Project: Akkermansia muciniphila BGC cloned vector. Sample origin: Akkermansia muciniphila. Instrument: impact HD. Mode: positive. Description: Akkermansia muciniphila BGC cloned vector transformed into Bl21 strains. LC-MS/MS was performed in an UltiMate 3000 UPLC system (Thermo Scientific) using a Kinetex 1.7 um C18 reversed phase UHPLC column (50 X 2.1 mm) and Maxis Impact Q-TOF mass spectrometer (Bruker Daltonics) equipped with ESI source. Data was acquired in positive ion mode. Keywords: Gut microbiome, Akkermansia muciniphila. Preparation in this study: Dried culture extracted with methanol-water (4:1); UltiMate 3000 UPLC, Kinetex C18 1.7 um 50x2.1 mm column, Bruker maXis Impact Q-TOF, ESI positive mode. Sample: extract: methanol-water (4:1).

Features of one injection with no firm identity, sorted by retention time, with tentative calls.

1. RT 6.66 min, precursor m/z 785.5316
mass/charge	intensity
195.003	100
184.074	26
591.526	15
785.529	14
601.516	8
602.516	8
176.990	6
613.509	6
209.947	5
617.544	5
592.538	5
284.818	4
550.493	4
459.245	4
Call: Ion C41H79NaO10P+, likely [M+Na]+ of C41H79O10P; structure open. Estimated probability 0.87.
Fragment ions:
  785.529: C41H79NaO10P+ (precursor)
  601.516: C37H70NaO4+ (C4H9O6P lost)
  195.003: C3H9NaO6P+
  184.074: C9H12O4+•

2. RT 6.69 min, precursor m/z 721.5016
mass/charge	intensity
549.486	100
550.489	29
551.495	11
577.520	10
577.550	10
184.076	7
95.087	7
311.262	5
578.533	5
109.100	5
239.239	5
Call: The ion is C38H74O10P+. Another ion of the same compound would help confirm this.

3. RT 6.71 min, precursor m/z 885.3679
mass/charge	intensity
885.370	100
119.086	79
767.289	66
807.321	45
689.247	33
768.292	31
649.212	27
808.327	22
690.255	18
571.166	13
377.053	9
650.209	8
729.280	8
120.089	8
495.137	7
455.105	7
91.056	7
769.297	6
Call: Tentatively CC(C)(c1ccccc1)c1ccc(OP2(=O)OCC3(CO2)COP(=O)(Oc2ccc(C(C)(C)c4ccccc4)cc2C(C)(C)c2ccccc2)OC3)c(C(C)(C)c2ccccc2)c1 (C53H58O8P2, [M+H]+). Estimated probability 0.55.
Fragment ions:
  885.370: C53H59O8P2+ (precursor)
  807.321: C47H53O8P2+ (C6H6 lost)
  729.280: C41H47O8P2+ (C12H12 lost)
  649.212: C35H39O8P2+
  119.086: C9H11+
Possible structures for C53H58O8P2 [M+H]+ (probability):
  CC(C)(c1ccccc1)c1ccc(OP2(=O)OCC3(CO2)COP(=O)(Oc2ccc(C(C)(C)c4ccccc4)cc2C(C)(C)c2ccccc2)OC3)c(C(C)(C)c2ccccc2)c1: 55%
  something else: 45%

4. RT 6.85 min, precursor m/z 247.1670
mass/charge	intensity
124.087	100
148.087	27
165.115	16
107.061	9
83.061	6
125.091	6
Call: Best ion formula, uncertain: C12H19N6+. Estimated probability 0.74.
Fragment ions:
  148.087: C8H10N3+ (C4H9N3 lost)
  124.087: C6H10N3+ (C6H9N3 lost)
  107.061: C6H7N2+ (C6H12N4 lost)
  83.061: C4H7N2+ (C8H12N4 lost)

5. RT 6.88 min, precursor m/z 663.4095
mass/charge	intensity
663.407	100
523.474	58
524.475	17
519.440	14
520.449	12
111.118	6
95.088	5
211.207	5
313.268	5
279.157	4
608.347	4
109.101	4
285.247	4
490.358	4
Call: Best ion formula, uncertain: C35H60NaO10+. This scan alone may not settle the call.

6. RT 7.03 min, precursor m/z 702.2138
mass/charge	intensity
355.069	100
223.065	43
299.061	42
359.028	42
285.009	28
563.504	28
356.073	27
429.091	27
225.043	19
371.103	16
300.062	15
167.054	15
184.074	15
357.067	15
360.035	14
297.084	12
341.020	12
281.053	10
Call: Likely siloxane background ion. Estimated probability 0.95.

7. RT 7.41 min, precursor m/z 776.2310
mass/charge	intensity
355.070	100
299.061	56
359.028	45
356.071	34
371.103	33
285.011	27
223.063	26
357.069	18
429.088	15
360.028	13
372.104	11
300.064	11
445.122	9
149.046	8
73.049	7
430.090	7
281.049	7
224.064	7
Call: Likely siloxane background ion. Estimated probability 0.95.

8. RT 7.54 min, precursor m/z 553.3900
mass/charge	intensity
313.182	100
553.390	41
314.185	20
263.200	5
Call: Ion C30H58NaO5S+, likely [M+Na]+ of C30H58O5S; structure open. Estimated probability 0.71.
Fragment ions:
  553.390: C30H58NaO5S+ (precursor)
  313.182: C15H30NaO3S+
Possible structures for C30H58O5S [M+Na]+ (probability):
  Didodecyl 3,3'-sulphinylbispropionate, CCCCCCCCCCCCOC(=O)CC[S+]([O-])CCC(=O)OCCCCCCCCCCCC: 37%
  something else: 63%
